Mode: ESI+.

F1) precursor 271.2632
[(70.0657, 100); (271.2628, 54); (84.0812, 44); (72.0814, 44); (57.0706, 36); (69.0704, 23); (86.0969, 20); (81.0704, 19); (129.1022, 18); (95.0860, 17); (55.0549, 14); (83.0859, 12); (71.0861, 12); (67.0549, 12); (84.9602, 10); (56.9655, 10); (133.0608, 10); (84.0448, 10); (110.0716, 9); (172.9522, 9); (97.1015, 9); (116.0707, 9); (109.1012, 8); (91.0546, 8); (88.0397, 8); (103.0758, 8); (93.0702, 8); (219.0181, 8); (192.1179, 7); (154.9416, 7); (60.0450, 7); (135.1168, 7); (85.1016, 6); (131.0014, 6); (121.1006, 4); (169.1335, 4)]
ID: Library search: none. No confident formula. Low-mass fragments fit 103.0758 C5H11O2+, 97.1015 C7H13+, 85.1016 C6H13+, 83.0859 C6H11+, 71.0861 C5H11+, 70.0657 C4H8N+, 69.0704 C5H9+, 67.0549 C5H7+, 60.0450 C2H6NO+, 57.0706 C4H9+, 55.0549 C4H7+. tR 1.9 min.

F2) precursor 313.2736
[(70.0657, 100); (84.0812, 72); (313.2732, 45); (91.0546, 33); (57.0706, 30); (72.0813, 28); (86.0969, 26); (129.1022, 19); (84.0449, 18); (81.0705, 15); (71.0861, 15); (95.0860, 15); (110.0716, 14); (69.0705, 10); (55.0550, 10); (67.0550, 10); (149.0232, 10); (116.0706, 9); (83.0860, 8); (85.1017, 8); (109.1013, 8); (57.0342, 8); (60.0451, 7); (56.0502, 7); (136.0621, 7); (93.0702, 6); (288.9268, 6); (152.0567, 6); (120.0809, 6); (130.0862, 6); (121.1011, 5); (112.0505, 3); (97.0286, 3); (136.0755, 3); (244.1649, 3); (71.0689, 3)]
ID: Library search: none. No confident formula. Low-mass fragments fit 110.0716 C5H8N3+, 109.1013 C8H13+, 95.0860 C7H11+, 93.0702 C7H9+, 91.0546 C7H7+, 86.0969 C5H12N+, 85.1017 C6H13+, 84.0812 C5H10N+, 84.0449 C4H6NO+, 83.0860 C6H11+, 81.0705 C6H9+, 72.0813 C4H10N+, 71.0861 C5H11+, 70.0657 C4H8N+, 69.0705 C5H9+, 67.0550 C5H7+, 60.0451 C2H6NO+, 57.0706 C4H9+, 57.0342 C3H5O+, 56.0502 C3H6N+, 55.0550 C4H7+. tR 1.9 min.

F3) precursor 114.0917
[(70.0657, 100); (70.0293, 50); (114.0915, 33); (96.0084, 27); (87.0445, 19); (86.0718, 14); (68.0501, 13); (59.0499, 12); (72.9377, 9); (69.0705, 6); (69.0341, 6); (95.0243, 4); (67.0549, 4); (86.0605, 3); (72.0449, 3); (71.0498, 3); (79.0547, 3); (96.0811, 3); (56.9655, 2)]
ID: C6H12NO+; most likely C6H11NO as [M+H]+. No structure assigned. Estimated probability 0.80. tR 1.9 min.
Annotated peaks: 59.0499: C3H7O+ (loss of C3H5N); 68.0501: C4H6N+ (loss of C2H6O); 69.0341: C4H5O+ (loss of C2H7N); 69.0705: C5H9+ (loss of CH3NO); 70.0293: C3H4NO+ (loss of C3H8); 70.0657: C4H8N+ (loss of C2H4O); 114.0915: C6H12NO+ precursor

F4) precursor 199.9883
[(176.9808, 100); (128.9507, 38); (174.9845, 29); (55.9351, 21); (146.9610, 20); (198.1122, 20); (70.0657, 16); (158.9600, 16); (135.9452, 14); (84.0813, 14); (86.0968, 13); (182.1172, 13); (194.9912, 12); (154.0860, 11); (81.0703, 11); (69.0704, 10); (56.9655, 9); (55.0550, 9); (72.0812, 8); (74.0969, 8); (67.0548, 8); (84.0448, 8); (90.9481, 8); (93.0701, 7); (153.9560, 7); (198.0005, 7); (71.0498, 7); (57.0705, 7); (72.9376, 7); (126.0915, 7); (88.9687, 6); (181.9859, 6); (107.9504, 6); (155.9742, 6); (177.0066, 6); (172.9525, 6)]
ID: Reads as inorganic or metal-containing ion. A better scan would help confirm this. Estimated probability 0.78. tR 1.9 min.

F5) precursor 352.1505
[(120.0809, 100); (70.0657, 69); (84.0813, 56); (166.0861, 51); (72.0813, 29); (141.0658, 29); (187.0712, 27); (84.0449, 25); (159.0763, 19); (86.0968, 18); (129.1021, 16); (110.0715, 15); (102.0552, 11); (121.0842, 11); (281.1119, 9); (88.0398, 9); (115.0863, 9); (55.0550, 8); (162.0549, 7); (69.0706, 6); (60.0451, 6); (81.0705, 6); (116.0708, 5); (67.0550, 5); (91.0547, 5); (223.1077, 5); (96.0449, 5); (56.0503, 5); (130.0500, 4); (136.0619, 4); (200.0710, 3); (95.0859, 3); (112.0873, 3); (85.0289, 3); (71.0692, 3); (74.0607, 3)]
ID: [M+H]+ of C16H21N3O6; a weak lead is Ala-Asp-Phe, CC(N)C(=O)NC(CC(=O)O)C(=O)NC(Cc1ccccc1)C(=O)O or something close to it. Estimated probability 0.52. tR 1.9 min.
Annotated peaks: 55.0550: C4H7+; 56.0503: C3H6N+; 60.0451: C2H6NO+; 67.0550: C5H7+; 69.0706: C5H9+; 70.0657: C4H8N+; 72.0813: C4H10N+; 81.0705: C6H9+; 84.0449: C4H6NO+; 84.0813: C5H10N+; 86.0968: C5H12N+; 88.0398: C3H6NO2+; 91.0547: C7H7+; 96.0449: C5H6NO+; 102.0552: C4H8NO2+; 110.0715: C5H8N3+; 115.0863: C5H11N2O+; 116.0708: C5H10NO2+; 120.0809: C8H10N+; 129.1021: C6H13N2O+; 130.0500: C5H8NO3+; 141.0658: C6H9N2O2+; 159.0763: C6H11N2O3+; 162.0549: C9H8NO2+; 166.0861: C9H12NO2+; 187.0712: C7H11N2O4+; 223.1077: C11H15N2O3+
Structure candidates for C16H21N3O6 [M+H]+, most likely first: 0.29 Ala-Asp-Phe, CC(N)C(=O)NC(CC(=O)O)C(=O)NC(Cc1ccccc1)C(=O)O; 0.71 not listed

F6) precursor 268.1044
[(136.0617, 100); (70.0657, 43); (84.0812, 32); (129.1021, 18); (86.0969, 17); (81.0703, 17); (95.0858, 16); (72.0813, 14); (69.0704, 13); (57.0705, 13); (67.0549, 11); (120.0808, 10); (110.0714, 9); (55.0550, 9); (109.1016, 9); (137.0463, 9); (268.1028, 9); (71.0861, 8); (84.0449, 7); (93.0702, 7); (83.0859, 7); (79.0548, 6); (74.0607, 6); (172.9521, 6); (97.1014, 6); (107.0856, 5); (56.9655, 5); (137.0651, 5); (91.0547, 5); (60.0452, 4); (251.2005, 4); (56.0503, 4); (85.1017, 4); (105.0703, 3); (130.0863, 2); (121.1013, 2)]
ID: Likely Adenosine, Nc1ncnc2c1ncn2C1OC(CO)C(O)C1O or a close isomer (C10H13N5O4, [M+H]+). A better scan would help confirm this. Estimated probability 0.73. tR 2.0 min.
Annotated peaks: 55.0550: C4H7+; 57.0705: C4H9+; 60.0452: C2H6NO+; 67.0549: C5H7+; 69.0704: C5H9+; 70.0657: C4H8N+; 71.0861: C5H11+; 72.0813: C4H10N+; 74.0607: C3H8NO+; 79.0548: C6H7+; 81.0703: C6H9+; 83.0859: C6H11+; 84.0449: C4H6NO+; 84.0812: C5H10N+; 91.0547: C7H7+; 93.0702: C7H9+; 95.0858: C7H11+; 97.1014: C7H13+; 110.0714: C5H8N3+; 120.0808: C8H10N+; 136.0617: C5H6N5+; 137.0463: C5H5N4O+; 268.1028: C10H14N5O4+ precursor
Structure candidates for C10H13N5O4 [M+H]+, most likely first: 0.39 Adenosine, Nc1ncnc2c1ncn2C1OC(CO)C(O)C1O; 0.61 not listed

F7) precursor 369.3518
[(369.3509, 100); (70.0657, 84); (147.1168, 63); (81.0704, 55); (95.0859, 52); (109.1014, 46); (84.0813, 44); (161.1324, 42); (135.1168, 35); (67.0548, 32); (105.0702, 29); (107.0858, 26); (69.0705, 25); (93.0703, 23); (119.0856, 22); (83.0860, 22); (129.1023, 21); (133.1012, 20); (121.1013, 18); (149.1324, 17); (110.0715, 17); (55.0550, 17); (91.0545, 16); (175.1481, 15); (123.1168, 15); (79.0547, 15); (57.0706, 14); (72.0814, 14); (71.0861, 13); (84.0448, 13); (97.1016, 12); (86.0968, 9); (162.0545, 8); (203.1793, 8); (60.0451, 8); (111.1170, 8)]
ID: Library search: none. No confident formula. Low-mass fragments fit 161.1324 C12H17+, 149.1324 C11H17+, 147.1168 C11H15+, 135.1168 C10H15+, 133.1012 C10H13+, 123.1168 C9H15+, 121.1013 C9H13+, 119.0856 C9H11+, 111.1170 C8H15+, 110.0715 C5H8N3+, 109.1014 C8H13+, 107.0858 C8H11+, 105.0702 C8H9+, 97.1016 C7H13+, 95.0859 C7H11+, 93.0703 C7H9+, 91.0545 C7H7+, 86.0968 C5H12N+, 84.0813 C5H10N+, 84.0448 C4H6NO+, 83.0860 C6H11+, 81.0704 C6H9+, 79.0547 C6H7+, 72.0814 C4H10N+, 71.0861 C5H11+, 70.0657 C4H8N+, 69.0705 C5H9+, 67.0548 C5H7+, 60.0451 C2H6NO+, 57.0706 C4H9+, 55.0550 C4H7+. tR 2.0 min.

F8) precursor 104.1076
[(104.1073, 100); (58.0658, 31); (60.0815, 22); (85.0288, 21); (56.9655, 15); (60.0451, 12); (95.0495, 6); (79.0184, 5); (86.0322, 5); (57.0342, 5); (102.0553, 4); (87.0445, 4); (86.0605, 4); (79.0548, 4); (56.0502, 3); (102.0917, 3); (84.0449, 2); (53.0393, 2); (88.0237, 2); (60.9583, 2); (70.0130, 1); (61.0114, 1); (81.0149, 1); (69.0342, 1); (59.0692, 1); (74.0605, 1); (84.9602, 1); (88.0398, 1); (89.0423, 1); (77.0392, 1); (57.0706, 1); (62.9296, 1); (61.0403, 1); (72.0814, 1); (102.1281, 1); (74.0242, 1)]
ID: Ion formula probably C5H14NO+. Estimated probability 0.83. tR 2.0 min.
Annotated peaks: 53.0393: C4H5+ (loss of CH9NO); 56.0502: C3H6N+ (loss of C2H8O); 57.0342: C3H5O+ (loss of C2H9N); 58.0658: C3H8N+ (loss of C2H6O); 60.0451: C2H6NO+ (loss of C3H8); 60.0815: C3H10N+ (loss of C2H4O); 104.1073: C5H14NO+ precursor

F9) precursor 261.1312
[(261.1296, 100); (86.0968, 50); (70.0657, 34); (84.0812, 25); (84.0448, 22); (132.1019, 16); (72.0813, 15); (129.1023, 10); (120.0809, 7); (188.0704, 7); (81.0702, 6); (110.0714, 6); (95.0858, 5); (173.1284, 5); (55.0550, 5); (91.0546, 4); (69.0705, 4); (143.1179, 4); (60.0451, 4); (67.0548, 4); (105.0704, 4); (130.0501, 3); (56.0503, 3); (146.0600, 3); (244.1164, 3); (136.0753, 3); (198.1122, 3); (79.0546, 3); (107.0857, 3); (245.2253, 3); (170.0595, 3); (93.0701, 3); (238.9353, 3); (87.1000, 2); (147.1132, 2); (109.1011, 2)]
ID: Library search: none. No confident formula. Low-mass fragments fit 120.0809 C8H10N+, 110.0714 C5H8N3+, 107.0857 C8H11+, 105.0704 C8H9+, 95.0858 C7H11+, 93.0701 C7H9+, 91.0546 C7H7+, 86.0968 C5H12N+, 84.0812 C5H10N+, 84.0448 C4H6NO+, 81.0702 C6H9+, 79.0546 C6H7+, 72.0813 C4H10N+, 70.0657 C4H8N+, 69.0705 C5H9+, 67.0548 C5H7+, 60.0451 C2H6NO+, 56.0503 C3H6N+, 55.0550 C4H7+. tR 2.0 min.

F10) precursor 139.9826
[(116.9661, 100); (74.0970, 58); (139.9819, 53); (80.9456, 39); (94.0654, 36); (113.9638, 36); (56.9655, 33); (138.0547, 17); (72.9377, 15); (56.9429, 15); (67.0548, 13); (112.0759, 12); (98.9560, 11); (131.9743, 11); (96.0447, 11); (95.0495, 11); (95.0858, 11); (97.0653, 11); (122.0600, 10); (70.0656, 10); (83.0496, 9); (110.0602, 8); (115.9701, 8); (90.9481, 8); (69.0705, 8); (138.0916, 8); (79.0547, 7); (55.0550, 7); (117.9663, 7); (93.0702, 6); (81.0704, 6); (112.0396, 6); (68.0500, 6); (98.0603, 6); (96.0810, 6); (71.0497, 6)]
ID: Reads as inorganic or metal-containing ion. A better scan would help confirm this. Estimated probability 0.78. tR 2.0 min.

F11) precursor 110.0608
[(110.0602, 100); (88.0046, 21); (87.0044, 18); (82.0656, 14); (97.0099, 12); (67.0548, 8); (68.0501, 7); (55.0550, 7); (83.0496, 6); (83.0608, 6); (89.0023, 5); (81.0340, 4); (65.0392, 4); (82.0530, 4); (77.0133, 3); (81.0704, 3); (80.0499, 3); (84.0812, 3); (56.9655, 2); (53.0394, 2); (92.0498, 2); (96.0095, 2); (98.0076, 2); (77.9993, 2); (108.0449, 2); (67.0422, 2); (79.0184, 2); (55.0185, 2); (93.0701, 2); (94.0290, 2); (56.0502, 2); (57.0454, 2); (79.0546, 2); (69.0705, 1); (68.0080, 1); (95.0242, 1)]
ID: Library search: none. No confident formula. Precursor loses HCN to 83.0496, CO to 82.0656, C2H2O to 68.0501, HNCO to 67.0548. Low-mass fragments fit 108.0449 C6H6NO+, 94.0290 C5H4NO+, 92.0498 C6H6N+, 83.0496 C5H7O+, 82.0656 C5H8N+, 81.0340 C5H5O+, 80.0499 C5H6N+, 79.0546 C6H7+, 79.0184 C5H3O+, 68.0501 C4H6N+, 67.0548 C5H7+, 65.0392 C5H5+, 56.0502 C3H6N+, 55.0550 C4H7+, 55.0185 C3H3O+, 53.0394 C4H5+. tR 2.1 min.

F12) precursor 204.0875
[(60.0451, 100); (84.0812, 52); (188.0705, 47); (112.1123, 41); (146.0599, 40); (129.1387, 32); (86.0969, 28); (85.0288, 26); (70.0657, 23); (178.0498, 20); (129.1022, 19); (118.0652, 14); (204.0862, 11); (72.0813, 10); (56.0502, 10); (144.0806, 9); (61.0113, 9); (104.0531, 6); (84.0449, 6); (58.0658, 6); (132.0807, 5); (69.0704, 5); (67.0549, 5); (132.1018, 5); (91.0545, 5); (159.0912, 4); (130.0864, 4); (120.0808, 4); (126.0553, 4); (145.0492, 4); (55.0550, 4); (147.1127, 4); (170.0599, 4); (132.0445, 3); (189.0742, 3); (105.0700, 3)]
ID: Ion formula probably C8H14NO5+. A better scan would help confirm this. Estimated probability 0.58. tR 2.1 min.
Annotated peaks: 56.0502: C3H6N+; 58.0658: C3H8N+; 60.0451: C2H6NO+; 67.0549: C5H7+; 69.0704: C5H9+; 70.0657: C4H8N+; 72.0813: C4H10N+; 84.0449: C4H6NO+; 84.0812: C5H10N+; 85.0288: C4H5O2+; 86.0969: C5H12N+; 91.0545: C7H7+; 130.0864: C6H12NO2+ (loss of C2H2O3); 132.1018: C6H14NO2+ (loss of C2O3); 204.0862: C8H14NO5+ precursor
Structure candidates for C8H15NO6 [M+H-H2O]+, most likely first: 0.06 N-acetylglucosamine, CC(=O)NC1C(O)OC(CO)C(O)C1O; 0.04 N-Acetyl-glucopyranosylamine, CC(=O)NC1OC(CO)C(O)C(O)C1O; 0.90 not listed

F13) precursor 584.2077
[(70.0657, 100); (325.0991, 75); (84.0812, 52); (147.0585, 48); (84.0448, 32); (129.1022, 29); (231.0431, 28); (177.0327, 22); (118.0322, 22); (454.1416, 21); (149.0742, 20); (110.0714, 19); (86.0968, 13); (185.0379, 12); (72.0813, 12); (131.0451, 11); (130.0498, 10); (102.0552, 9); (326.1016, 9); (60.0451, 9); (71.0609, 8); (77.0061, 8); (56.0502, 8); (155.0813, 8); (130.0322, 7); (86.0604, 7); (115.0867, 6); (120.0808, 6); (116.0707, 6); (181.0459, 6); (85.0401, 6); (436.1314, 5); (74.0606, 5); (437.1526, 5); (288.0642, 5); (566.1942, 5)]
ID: Ion formula probably C21H38N5O10S2+. Estimated probability 0.59. tR 2.1 min.
Annotated peaks: 56.0502: C3H6N+; 60.0451: C2H6NO+; 70.0657: C4H8N+; 71.0609: C3H7N2+; 72.0813: C4H10N+; 74.0606: C3H8NO+; 77.0061: C2H5OS+; 84.0448: C4H6NO+; 84.0812: C5H10N+; 85.0401: C3H5N2O+; 86.0604: C4H8NO+; 86.0968: C5H12N+; 102.0552: C4H8NO2+; 110.0714: C5H8N3+; 115.0867: C5H11N2O+; 116.0707: C5H10NO2+; 118.0322: C4H8NOS+; 120.0808: C8H10N+; 129.1022: C6H13N2O+; 130.0322: C5H8NOS+; 130.0498: C5H8NO3+; 131.0451: C4H7N2O3+; 147.0585: C5H11N2OS+; 149.0742: C5H13N2OS+; 155.0813: C7H11N2O2+; 177.0327: C5H9N2O3S+; 185.0379: C7H9N2O2S+; 566.1942: C21H36N5O9S2+ (loss of H2O)
Structure candidates for C21H37N5O10S2 [M+H]+, most likely first: 0.16 CC(C)(CO)C(O)C(=O)NCCC(=O)NCCSSCC(NC(=O)CCC(N)C(=O)O)C(=O)NCC(=O)O (in silico); 0.84 not listed

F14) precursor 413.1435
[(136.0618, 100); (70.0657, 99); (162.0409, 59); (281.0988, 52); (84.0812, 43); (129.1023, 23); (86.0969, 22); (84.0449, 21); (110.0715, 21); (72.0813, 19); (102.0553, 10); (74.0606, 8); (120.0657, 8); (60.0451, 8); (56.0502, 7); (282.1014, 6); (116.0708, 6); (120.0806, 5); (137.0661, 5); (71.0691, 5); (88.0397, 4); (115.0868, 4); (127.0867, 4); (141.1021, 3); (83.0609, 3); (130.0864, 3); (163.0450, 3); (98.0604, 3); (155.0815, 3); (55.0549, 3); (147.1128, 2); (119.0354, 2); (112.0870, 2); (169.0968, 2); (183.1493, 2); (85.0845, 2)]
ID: [M+H]+ of C15H20N6O8; best candidate, uncertain: N6-Threonylcarbamoyladenosine, CC(O)C(NC(=O)Nc1ncnc2c1ncn2C1OC(CO)C(O)C1O)C(=O)O. Estimated probability 0.68. tR 2.1 min.
Annotated peaks: 56.0502: C3H6N+; 60.0451: C2H6NO+; 70.0657: C4H8N+; 72.0813: C4H10N+; 74.0606: C3H8NO+; 84.0449: C4H6NO+; 84.0812: C5H10N+; 86.0969: C5H12N+; 102.0553: C4H8NO2+; 110.0715: C5H8N3+; 116.0708: C5H10NO2+; 120.0657: C4H10NO3+; 120.0806: C8H10N+; 129.1023: C6H13N2O+; 136.0618: C5H6N5+
Structure candidates for C15H20N6O8 [M+H]+, most likely first: 0.68 N6-Threonylcarbamoyladenosine, CC(O)C(NC(=O)Nc1ncnc2c1ncn2C1OC(CO)C(O)C1O)C(=O)O; 0.32 not listed

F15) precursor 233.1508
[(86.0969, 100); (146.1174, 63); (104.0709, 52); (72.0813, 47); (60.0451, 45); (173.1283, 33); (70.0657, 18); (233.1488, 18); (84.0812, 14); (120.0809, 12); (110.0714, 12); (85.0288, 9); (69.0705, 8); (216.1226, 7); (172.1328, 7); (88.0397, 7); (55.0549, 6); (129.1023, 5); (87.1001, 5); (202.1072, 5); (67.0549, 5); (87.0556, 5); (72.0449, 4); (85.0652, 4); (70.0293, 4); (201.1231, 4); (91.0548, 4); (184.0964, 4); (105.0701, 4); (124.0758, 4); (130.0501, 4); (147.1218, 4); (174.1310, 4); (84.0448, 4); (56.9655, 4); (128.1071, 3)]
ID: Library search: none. No confident formula. Low-mass fragments fit 110.0714 C5H8N3+, 104.0709 C4H10NO2+, 88.0397 C3H6NO2+, 86.0969 C5H12N+, 85.0288 C4H5O2+, 84.0812 C5H10N+, 72.0813 C4H10N+, 70.0657 C4H8N+, 69.0705 C5H9+, 67.0549 C5H7+, 60.0451 C2H6NO+, 55.0549 C4H7+. tR 2.2 min.

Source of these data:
Species: Mus musculus
Acquired on: Q Exactive Plus
Material: oesophagus
Method: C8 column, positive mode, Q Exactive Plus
Strain: C3H/HeJ
Treatment: infected, vehicle (water)
Health: acute Chagas disease
Time: 17 days after infection
Study: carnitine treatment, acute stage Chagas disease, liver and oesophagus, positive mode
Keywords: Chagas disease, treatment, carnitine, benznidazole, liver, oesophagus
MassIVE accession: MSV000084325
